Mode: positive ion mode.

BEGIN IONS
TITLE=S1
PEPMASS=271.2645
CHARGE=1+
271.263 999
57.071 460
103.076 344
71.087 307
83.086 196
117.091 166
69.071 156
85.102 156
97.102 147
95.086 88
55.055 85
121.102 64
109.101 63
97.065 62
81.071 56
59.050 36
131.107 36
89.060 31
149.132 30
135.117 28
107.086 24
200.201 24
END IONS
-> By mass alone: 117.091 C6H13O2+, 103.076 C5H11O2+, 97.102 C7H13+, 89.060 C4H9O2+, 85.102 C6H13+, 83.086 C6H11+, 71.087 C5H11+, 69.071 C5H9+, 59.050 C3H7O+, 55.055 C4H7+. RT = 45.1 min

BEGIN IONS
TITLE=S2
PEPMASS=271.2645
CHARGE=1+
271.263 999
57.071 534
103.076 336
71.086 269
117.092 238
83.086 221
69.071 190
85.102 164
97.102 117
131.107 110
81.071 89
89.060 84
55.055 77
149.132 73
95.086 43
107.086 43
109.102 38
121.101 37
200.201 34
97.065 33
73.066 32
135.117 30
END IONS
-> By mass alone: 117.092 C6H13O2+, 103.076 C5H11O2+, 97.102 C7H13+, 89.060 C4H9O2+, 85.102 C6H13+, 83.086 C6H11+, 73.066 C4H9O+, 71.086 C5H11+, 69.071 C5H9+, 55.055 C4H7+. RT = 45.1 min

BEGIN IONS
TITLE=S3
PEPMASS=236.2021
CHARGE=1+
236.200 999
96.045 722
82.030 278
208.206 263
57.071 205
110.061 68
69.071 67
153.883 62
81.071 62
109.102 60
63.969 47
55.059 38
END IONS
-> By mass alone: 110.061 C6H8NO+, 109.102 C8H13+, 96.045 C5H6NO+, 82.030 C4H4NO+, 81.071 C6H9+, 69.071 C5H9+. RT = 45.1 min

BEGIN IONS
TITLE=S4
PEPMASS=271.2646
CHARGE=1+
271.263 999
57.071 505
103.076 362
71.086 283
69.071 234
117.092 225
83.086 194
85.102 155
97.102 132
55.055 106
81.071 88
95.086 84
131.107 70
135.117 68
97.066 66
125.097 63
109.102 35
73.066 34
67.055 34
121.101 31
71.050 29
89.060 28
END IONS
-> By mass alone: 117.092 C6H13O2+, 103.076 C5H11O2+, 97.102 C7H13+, 89.060 C4H9O2+, 85.102 C6H13+, 83.086 C6H11+, 73.066 C4H9O+, 71.086 C5H11+, 71.050 C4H7O+, 69.071 C5H9+, 67.055 C5H7+. RT = 45.0 min

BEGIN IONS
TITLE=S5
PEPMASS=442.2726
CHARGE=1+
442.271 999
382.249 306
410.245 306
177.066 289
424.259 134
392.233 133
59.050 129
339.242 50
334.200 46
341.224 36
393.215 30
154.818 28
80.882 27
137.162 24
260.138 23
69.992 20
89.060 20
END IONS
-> By mass alone: 89.060 C4H9O2+, 59.050 C3H7O+. RT = 45.0 min

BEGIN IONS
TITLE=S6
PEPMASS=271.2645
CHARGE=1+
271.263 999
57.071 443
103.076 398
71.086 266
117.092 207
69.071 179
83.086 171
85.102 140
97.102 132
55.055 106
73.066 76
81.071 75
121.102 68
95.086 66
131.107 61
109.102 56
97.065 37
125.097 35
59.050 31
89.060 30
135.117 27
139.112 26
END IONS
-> By mass alone: 117.092 C6H13O2+, 103.076 C5H11O2+, 97.102 C7H13+, 89.060 C4H9O2+, 85.102 C6H13+, 83.086 C6H11+, 73.066 C4H9O+, 71.086 C5H11+, 69.071 C5H9+, 59.050 C3H7O+. RT = 45.0 min

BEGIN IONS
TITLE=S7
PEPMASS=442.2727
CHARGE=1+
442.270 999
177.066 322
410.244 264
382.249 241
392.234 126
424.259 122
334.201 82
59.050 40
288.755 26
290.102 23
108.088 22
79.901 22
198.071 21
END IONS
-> Best ion formula, uncertain: C25H36N3O4+. This spectrum alone may not be enough to confirm it. RT = 45.1 min

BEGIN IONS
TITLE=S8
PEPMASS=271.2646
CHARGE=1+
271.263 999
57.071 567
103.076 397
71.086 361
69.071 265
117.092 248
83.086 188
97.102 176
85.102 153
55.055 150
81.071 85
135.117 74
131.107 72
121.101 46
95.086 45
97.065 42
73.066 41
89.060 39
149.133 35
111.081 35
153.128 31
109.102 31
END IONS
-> By mass alone: 117.092 C6H13O2+, 103.076 C5H11O2+, 97.102 C7H13+, 89.060 C4H9O2+, 85.102 C6H13+, 83.086 C6H11+, 73.066 C4H9O+, 71.086 C5H11+, 69.071 C5H9+. RT = 45.3 min

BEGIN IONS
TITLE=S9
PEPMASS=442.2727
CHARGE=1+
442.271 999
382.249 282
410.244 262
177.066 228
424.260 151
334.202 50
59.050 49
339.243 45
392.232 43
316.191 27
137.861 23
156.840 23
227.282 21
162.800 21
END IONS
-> Best ion formula, uncertain: C25H36N3O4+. This spectrum alone may not be enough to confirm it. RT = 45.0 min

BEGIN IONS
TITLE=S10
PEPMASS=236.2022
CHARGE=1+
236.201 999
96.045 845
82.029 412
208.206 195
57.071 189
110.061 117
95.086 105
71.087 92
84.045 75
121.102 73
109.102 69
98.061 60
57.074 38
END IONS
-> Neutral losses: CO to 208.206. Tentative formulas, best first: C15H26NO+ 0.86. Top candidate: [M+H]+ of C15H25NO. Assuming C15H26NO+: main product ions: 208.206 C14H26N+, 121.102 C9H13+, 110.061 C6H8NO+, 109.102 C8H13+, 98.061 C5H8NO+, 96.045 C5H6NO+, 95.086 C7H11+, 84.045 C4H6NO+, 82.029 C4H4NO+, 71.087 C5H11+, 57.071 C4H9+. RT = 45.2 min

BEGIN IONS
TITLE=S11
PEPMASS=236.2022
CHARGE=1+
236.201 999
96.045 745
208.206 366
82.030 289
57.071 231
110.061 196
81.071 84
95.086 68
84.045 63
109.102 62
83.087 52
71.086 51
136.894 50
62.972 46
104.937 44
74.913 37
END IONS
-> By mass alone: 110.061 C6H8NO+, 109.102 C8H13+, 96.045 C5H6NO+, 95.086 C7H11+, 84.045 C4H6NO+, 82.030 C4H4NO+, 81.071 C6H9+, 71.086 C5H11+, 57.071 C4H9+. RT = 45.1 min

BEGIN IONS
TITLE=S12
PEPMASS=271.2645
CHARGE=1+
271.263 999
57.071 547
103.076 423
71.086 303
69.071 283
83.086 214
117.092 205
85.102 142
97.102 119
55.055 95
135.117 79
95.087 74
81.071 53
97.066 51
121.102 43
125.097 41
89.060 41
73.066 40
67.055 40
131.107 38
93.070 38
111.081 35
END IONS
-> By mass alone: 131.107 C7H15O2+, 117.092 C6H13O2+, 103.076 C5H11O2+, 97.102 C7H13+, 89.060 C4H9O2+, 85.102 C6H13+, 83.086 C6H11+, 73.066 C4H9O+, 71.086 C5H11+, 69.071 C5H9+, 67.055 C5H7+. RT = 45.2 min

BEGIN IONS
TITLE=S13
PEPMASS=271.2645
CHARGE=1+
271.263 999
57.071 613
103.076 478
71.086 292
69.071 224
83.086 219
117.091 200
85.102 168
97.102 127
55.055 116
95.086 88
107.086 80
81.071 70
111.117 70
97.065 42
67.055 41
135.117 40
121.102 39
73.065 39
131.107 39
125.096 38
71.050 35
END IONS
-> By mass alone: 117.091 C6H13O2+, 111.117 C8H15+, 103.076 C5H11O2+, 97.102 C7H13+, 85.102 C6H13+, 83.086 C6H11+, 73.065 C4H9O+, 71.086 C5H11+, 71.050 C4H7O+, 69.071 C5H9+, 67.055 C5H7+, 55.055 C4H7+. RT = 45.1 min

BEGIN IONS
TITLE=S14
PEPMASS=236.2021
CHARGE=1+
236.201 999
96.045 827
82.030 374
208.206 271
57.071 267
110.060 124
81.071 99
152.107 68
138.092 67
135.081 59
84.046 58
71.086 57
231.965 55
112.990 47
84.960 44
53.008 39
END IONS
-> By mass alone: 135.081 C9H11O+, 96.045 C5H6NO+, 84.046 C4H6NO+, 82.030 C4H4NO+, 81.071 C6H9+, 71.086 C5H11+, 57.071 C4H9+. RT = 45.1 min

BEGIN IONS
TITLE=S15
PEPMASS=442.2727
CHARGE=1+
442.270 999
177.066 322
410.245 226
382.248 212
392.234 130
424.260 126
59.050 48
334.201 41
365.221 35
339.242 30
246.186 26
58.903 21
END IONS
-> Best ion formula, uncertain: C25H36N3O4+. This spectrum alone may not be enough to confirm it. RT = 45.1 min

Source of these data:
Sample origin: Streptomyces coelicolor
Instrument: Diones UltiMate 3000
Preparation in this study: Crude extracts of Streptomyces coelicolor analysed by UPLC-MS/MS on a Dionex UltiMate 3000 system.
Study: Streptomyces data August 2019
